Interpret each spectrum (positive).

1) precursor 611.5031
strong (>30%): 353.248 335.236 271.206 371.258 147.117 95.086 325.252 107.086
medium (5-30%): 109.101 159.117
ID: Best ion formula, uncertain: C40H67O4+. Estimated probability 0.56. Eluted at 10.1 min.
Peak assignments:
- 371.258: C24H35O3+
- 353.248: C24H33O2+
- 335.236: C24H31O+
- 325.252: C23H33O+
- 271.206: C19H27O+
- 159.117: C12H15+
- 147.117: C11H15+
- 109.101: C8H13+
- 107.086: C8H11+
- 95.086: C7H11+

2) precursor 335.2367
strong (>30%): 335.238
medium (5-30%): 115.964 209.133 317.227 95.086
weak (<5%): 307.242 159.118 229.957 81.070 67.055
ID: Best ion formula, uncertain: C24H31O+. A better scan would help confirm this. Estimated probability 0.80. Eluted at 10.2 min.
Chance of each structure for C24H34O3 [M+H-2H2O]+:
- 3-Oxo-5beta-chola-7,11-dien-24-oic Acid, CC(CCC(=O)O)C1CCC2C3=CCC4CC(=O)CCC4(C)C3C=CC21C (0.13)
- none of these (0.87)
Peak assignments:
- 335.238: precursor
- 317.227: C24H29+ (loss of H2O)
- 307.242: C23H31+ (loss of CO)
- 209.133: C16H17+
- 159.118: C12H15+
- 95.086: C7H11+
- 81.070: C6H9+
- 67.055: C5H7+

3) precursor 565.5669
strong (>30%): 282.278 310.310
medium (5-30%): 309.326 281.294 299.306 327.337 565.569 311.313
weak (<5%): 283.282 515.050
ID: Likely N-[2-(hexadecanoylamino)ethyl]octadecanamide, CCCCCCCCCCCCCCCCCC(=O)NCCNC(=O)CCCCCCCCCCCCCCC or a close isomer (C36H72N2O2, [M+H]+). Likely class: Fatty Acyls. Estimated probability 0.73. Eluted at 10.1 min.
Chance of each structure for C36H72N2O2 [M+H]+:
- N-[2-(hexadecanoylamino)ethyl]octadecanamide, CCCCCCCCCCCCCCCCCC(=O)NCCNC(=O)CCCCCCCCCCCCCCC (0.73)
- none of these (0.27)
Peak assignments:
- 565.569: precursor
- 327.337: C20H43N2O+
- 310.310: C20H40NO+
- 309.326: C20H41N2+
- 299.306: C18H39N2O+
- 282.278: C18H36NO+
- 281.294: C18H37N2+

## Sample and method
Species: Mus musculus
Acquired on: Q Exactive
Study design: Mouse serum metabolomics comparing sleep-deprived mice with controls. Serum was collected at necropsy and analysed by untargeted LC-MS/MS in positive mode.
Material: serum
Health: healthy
Strain: C57BL/6N
Method: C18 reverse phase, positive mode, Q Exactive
Extract: methanol-water (4:1)
Treatment: control (no sleep deprivation)
Title: ONR Primary - plasma
Accession: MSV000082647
